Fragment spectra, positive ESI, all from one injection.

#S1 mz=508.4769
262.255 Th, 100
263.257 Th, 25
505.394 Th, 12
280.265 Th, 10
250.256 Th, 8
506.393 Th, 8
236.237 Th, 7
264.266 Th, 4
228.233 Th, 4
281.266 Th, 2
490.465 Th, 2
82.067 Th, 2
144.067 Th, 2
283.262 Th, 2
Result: Tentatively the lipid Cer 32:2;O2 (C32H61NO3, [M+H]+). Observed at 590 s.
Assigned peaks: 228.233: C14H30NO+; 236.237: C16H30N+; 250.256: C17H32N+; 262.255: C18H32N+; 280.265: C18H34NO+

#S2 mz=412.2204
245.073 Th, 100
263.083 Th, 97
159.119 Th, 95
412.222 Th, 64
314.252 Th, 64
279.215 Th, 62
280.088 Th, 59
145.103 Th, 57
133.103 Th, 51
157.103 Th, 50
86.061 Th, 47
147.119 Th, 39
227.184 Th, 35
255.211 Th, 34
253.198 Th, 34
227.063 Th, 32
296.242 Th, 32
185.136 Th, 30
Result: Ion formula probably C17H34NO10+. This ion alone may not settle the call. Observed at 213 s.
Assigned peaks: 133.103: C10H13+; 145.103: C11H13+; 147.119: C11H15+; 157.103: C12H13+; 159.119: C12H15+; 279.215: C14H31O5+; 412.222: C17H34NO10+ (precursor)

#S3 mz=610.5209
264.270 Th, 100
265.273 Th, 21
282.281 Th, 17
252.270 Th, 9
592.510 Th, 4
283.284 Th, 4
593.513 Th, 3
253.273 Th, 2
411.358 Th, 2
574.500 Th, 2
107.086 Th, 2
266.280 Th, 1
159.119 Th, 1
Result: Likely the lipid Cer 40:7;O2 (C40H67NO3, [M+H]+). Observed at 613 s.
Assigned peaks: 252.270: C17H34N+; 264.270: C18H34N+; 282.281: C18H36NO+; 592.510: C40H66NO2+ (loss of H2O)

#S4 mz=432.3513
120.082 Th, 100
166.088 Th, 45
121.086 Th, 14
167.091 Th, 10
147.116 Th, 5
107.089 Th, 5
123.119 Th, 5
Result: [M+H]+ of C27H45NO3; probably N-Stearoyl phenylalanine, CCCCCCCCCCCCCCCCCC(=O)NC(Cc1ccccc1)C(=O)O or a near isomer. Class: Carboxylic acids and derivatives. Observed at 534 s.
Candidates for C27H45NO3 [M+H]+, with the chance of each: N-Stearoyl phenylalanine, CCCCCCCCCCCCCCCCCC(=O)NC(Cc1ccccc1)C(=O)O: 0.80; not listed: 0.20
Assigned peaks: 120.082: C8H10N+; 123.119: C9H15+; 147.116: C11H15+; 166.088: C9H12NO2+

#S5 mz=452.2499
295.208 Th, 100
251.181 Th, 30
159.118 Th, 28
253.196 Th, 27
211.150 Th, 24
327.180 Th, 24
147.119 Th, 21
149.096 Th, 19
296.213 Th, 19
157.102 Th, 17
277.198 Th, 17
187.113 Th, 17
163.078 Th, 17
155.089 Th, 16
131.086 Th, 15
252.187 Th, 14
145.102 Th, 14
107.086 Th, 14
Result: Ion formula probably C24H38NO5S+. Observed at 270 s.
Assigned peaks: 107.086: C8H11+; 131.086: C10H11+; 145.102: C11H13+; 147.119: C11H15+; 149.096: C10H13O+; 155.089: C9H15S+; 157.102: C12H13+; 159.118: C12H15+; 163.078: C10H11O2+; 187.113: C13H15O+; 211.150: C16H19+; 251.181: C19H23+; 253.196: C19H25+; 327.180: C21H27OS+

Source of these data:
Species: Homo sapiens
Acquired on: maXis
Preparation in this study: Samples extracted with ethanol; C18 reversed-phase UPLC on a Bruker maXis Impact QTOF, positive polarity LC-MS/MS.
Method: C18 RP-UPLC maXis Impact positive mode
Clinical group: healthy late preterm infant
Material: feces
